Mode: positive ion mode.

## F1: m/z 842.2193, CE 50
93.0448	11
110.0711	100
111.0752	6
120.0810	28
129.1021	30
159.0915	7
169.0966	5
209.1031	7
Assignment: Small ions: 169.0966 C8H13N2O2+, 159.0915 C10H11N2+, 129.1021 C6H13N2O+, 120.0810 C8H10N+, 110.0711 C5H8N3+, 93.0448 C5H5N2+. The spectrum may be mixed. Observed at 831 s.

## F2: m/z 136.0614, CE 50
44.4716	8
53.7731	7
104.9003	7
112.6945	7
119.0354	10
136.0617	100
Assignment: The ion is C5H6N5+. A better scan would help confirm this. Observed at 831 s.

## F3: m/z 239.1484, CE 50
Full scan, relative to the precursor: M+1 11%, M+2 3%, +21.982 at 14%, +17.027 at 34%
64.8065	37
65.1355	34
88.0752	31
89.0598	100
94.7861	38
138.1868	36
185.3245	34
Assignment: The ion is C10H23O6+. A better scan would help confirm this. Much of the strong signal is not assigned to this ion. Observed at 832 s.

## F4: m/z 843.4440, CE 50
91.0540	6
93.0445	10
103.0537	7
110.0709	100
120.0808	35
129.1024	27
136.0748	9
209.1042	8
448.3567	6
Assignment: Small ions: 129.1024 C6H13N2O+, 120.0808 C8H10N+, 110.0709 C5H8N3+, 103.0537 C8H7+, 93.0445 C5H5N2+, 91.0540 C7H7+. The spectrum may be mixed. Observed at 832 s.

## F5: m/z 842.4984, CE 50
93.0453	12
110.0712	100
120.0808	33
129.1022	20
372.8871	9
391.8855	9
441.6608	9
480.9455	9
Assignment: Small ions: 129.1022 C6H13N2O+, 120.0808 C8H10N+, 110.0712 C5H8N3+. Observed at 832 s.

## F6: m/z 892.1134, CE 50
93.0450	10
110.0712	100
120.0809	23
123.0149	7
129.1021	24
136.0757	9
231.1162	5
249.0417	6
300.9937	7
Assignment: Small ions: 136.0757 C8H10NO+, 129.1021 C6H13N2O+, 120.0809 C8H10N+, 110.0712 C5H8N3+, 93.0450 C5H5N2+. Observed at 832 s.

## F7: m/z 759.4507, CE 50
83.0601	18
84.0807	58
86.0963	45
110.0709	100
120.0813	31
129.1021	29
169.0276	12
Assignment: Small ions: 129.1021 C6H13N2O+, 110.0709 C5H8N3+, 86.0963 C5H12N+, 84.0807 C5H10N+, 83.0601 C4H7N2+. The spectrum may be mixed. Observed at 832 s.

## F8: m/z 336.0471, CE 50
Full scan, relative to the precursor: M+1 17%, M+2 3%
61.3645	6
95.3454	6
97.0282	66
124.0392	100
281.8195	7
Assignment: [M+H]+ of C11H14NO9P: nicotinate mononucleotide, O=C([O-])c1ccc[n+](C2OC(COP(=O)(O)O)C(O)C2O)c1. Confidence 0.95. Observed at 833 s.
Candidates for C11H14NO9P [M+H]+, with the chance of each: 95% nicotinate mononucleotide, O=C([O-])c1ccc[n+](C2OC(COP(=O)(O)O)C(O)C2O)c1; 5% something else
Fragment ions: 97.0282 C5H5O2+; 124.0392 C6H6NO2+ (piece *[n+]1cccc(C(=O)[O-])c1)

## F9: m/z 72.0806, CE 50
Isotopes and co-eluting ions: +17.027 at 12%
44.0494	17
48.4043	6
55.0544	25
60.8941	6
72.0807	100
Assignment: C4H10N+; most likely C4H9N as [M+H]+. No structure assigned. Confidence 0.85. Observed at 833 s.
Candidates for C4H9N [M+H]+, with the chance of each: 18% Pyrrolidine, C1CCNC1; 82% something else
Fragment ions: 44.0494 C2H6N+ (loss of C2H4); 55.0544 C4H7+ (loss of NH3); 72.0807 precursor

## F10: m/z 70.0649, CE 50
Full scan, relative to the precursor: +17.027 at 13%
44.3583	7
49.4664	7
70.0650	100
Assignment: The ion is C4H8N+. A better scan would help confirm this. Observed at 833 s.

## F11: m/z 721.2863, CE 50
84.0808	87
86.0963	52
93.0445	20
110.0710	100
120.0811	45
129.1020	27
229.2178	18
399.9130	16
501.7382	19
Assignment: Small ions: 129.1020 C6H13N2O+, 120.0811 C8H10N+, 110.0710 C5H8N3+, 93.0445 C5H5N2+, 86.0963 C5H12N+, 84.0808 C5H10N+. The spectrum may be mixed. Observed at 833 s.

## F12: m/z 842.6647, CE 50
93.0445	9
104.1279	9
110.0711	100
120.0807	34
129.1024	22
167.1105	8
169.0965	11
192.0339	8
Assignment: Small ions: 169.0965 C8H13N2O2+, 129.1024 C6H13N2O+, 120.0807 C8H10N+, 110.0711 C5H8N3+, 93.0445 C5H5N2+. The spectrum may be mixed. Observed at 833 s.

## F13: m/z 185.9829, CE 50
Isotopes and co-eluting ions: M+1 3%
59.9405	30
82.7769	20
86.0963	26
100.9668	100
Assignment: Likely inorganic or metal-containing ion. Confidence 0.80. Observed at 834 s.

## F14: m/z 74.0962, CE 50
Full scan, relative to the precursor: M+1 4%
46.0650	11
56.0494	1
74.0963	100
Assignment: The ion is C4H12N+. Class: Organonitrogen compounds. Possibly formed in the source. Confidence 1.00. Observed at 834 s.
Fragment ions: 46.0650 C2H8N+ (loss of C2H4); 74.0963 precursor

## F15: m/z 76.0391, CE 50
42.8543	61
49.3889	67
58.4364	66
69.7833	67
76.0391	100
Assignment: Ion formula probably C2H6NO2+. A better scan would help confirm this. Much of the strong signal is not assigned to this ion. Observed at 835 s.

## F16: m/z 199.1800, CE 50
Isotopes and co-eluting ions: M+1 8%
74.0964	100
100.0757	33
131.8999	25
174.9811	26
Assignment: C11H23N2O+; most likely C11H22N2O as [M+H]+. No structure assigned. Class: Organic carbonic acids and derivatives. Confidence 0.80. Observed at 835 s.
Candidates for C11H22N2O [M+H]+, with the chance of each: 35% 3-cyclohexyl-1,1-diethylurea, CCN(CC)C(=O)NC1CCCCC1; 65% something else
Fragment ions: 74.0964 C4H12N+; 100.0757 C5H10NO+ (loss of C6H13N)

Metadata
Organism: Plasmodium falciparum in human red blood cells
Mass spectrometer: Thermo Orbitrap Exploris 240
Dose: 41 µM
Material: red blood cells
Time: 8 h
Strain: PfD7-GFP
Health: infected
Run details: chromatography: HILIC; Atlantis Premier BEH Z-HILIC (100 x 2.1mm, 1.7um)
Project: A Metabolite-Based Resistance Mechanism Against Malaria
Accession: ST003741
